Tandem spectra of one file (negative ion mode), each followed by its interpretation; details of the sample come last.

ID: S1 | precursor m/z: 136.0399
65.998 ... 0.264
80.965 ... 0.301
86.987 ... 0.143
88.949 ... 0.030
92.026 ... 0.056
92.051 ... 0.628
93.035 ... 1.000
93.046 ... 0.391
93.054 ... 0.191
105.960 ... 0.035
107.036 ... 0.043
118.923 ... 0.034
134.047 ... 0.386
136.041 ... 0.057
Neutral losses: HNCO to 93.035, CO2 to 92.051. No confident formula. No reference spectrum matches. The spectrum may be mixed. It comes off at 10.3 min. Energy setting: 40.

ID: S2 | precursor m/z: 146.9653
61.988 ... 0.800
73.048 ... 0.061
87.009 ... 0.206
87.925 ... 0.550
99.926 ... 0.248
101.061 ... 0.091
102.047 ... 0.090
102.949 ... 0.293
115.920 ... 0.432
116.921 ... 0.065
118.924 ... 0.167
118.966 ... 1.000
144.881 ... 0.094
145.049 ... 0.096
Reads as inorganic or metal-containing ion. The spectrum may be mixed. It comes off at 10.4 min. Energy setting: 40.

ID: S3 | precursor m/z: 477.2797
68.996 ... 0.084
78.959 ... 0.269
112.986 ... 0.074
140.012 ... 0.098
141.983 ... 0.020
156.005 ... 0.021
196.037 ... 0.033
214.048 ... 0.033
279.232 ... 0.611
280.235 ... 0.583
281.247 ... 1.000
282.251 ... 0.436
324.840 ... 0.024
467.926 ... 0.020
Ion formula C23H43NO7P-; adduct and structure open. The selected precursor is its M+1 isotope peak. It comes off at 10.5 min. Energy setting: 40.

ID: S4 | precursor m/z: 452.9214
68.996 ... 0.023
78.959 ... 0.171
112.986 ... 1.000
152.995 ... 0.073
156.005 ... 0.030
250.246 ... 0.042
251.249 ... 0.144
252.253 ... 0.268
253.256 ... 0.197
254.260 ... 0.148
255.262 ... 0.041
Reads as inorganic or metal-containing ion. It comes off at 10.5 min. Energy setting: 40.

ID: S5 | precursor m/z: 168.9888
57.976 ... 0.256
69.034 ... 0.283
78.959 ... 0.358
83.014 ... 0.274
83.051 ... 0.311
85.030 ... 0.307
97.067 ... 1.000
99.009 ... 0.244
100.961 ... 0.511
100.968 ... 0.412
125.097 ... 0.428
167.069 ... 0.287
No confident formula. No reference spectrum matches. The spectrum may be mixed. It comes off at 10.6 min. Energy setting: 40.

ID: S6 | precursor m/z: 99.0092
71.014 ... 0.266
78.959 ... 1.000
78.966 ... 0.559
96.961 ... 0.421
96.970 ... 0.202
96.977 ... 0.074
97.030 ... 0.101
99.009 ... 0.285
Reads as inorganic or metal-containing ion. The spectrum may be mixed. It comes off at 10.6 min. Energy setting: 40.

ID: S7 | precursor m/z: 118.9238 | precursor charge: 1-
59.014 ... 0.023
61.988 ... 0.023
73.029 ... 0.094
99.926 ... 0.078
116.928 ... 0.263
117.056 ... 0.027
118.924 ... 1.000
Reads as inorganic or metal-containing ion. It comes off at 10.7 min. Energy setting: 40.

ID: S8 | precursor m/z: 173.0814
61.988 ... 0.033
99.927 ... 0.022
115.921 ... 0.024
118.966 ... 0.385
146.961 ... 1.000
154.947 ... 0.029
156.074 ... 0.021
Tentative composition C8H13O4-. The call may need more than this one scan. Some main peaks are unassigned, so the spectrum may be mixed. The spectrum may be mixed. It comes off at 10.7 min. Energy setting: 40.

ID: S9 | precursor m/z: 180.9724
68.996 ... 0.606 "CF3- (loss of C2HNaO4)"
86.987 ... 0.156 "CHFNaO2- (loss of C2F2O2)"
112.986 ... 1.000 "C2F3O2- (loss of CHNaO2)"
178.841 ... 0.139
[M-H+HCOONa]- of C2HF3O2, probably Trifluoroacetic acid, O=C(O)C(F)(F)F. This ion alone may not settle the call. It comes off at 10.7 min. Energy setting: 40.

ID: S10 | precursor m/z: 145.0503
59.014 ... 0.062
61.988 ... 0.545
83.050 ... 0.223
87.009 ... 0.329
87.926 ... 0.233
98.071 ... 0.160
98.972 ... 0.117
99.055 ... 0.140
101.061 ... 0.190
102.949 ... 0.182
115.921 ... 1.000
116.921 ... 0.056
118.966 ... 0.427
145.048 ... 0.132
Tentative composition C6H9O4-. Some main peaks are unassigned, so the spectrum may be mixed. The spectrum may be mixed. It comes off at 10.7 min. Energy setting: 40.

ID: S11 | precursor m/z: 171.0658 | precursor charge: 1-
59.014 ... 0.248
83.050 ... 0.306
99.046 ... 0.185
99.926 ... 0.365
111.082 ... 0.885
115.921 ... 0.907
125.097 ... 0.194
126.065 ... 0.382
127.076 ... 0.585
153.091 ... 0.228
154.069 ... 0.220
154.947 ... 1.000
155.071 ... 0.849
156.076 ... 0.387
Neutral losses: CO2 to 127.076. No confident formula. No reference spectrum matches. It comes off at 10.7 min. Energy setting: 40.

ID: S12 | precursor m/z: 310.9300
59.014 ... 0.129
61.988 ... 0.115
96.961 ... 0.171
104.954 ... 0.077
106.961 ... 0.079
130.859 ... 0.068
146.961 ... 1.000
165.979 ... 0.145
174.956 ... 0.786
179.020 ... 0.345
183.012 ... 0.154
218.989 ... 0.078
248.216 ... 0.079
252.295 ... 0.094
Reads as inorganic or metal-containing ion. The spectrum may be mixed. It comes off at 10.7 min. Energy setting: 40.

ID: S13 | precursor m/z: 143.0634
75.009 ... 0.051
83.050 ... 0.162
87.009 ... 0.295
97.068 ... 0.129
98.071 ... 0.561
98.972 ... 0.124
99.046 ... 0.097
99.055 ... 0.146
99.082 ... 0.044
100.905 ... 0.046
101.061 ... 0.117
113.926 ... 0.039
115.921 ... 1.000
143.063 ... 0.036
No confident formula. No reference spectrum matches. The spectrum may be mixed. It comes off at 10.8 min. Energy setting: 40.

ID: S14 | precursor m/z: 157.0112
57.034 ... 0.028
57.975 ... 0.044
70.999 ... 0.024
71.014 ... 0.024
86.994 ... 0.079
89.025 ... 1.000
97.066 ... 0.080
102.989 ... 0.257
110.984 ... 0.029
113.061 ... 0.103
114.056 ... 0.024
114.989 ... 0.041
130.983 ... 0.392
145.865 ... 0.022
No confident formula. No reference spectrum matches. It comes off at 10.8 min. Energy setting: 40.

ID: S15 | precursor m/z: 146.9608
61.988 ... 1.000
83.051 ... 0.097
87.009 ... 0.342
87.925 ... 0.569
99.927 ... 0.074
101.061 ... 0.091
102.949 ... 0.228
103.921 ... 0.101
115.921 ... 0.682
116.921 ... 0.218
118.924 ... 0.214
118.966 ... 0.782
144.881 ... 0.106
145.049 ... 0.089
Reads as inorganic or metal-containing ion. The spectrum may be mixed. It comes off at 10.8 min. Energy setting: 40.

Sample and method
Organism or sample type: Caenorhabditis elegans
Treatment: heat shock
Method: negative mode
Fraction: 4.5-5 min
Run details: fractionation: fraction 4.5-5 min
Data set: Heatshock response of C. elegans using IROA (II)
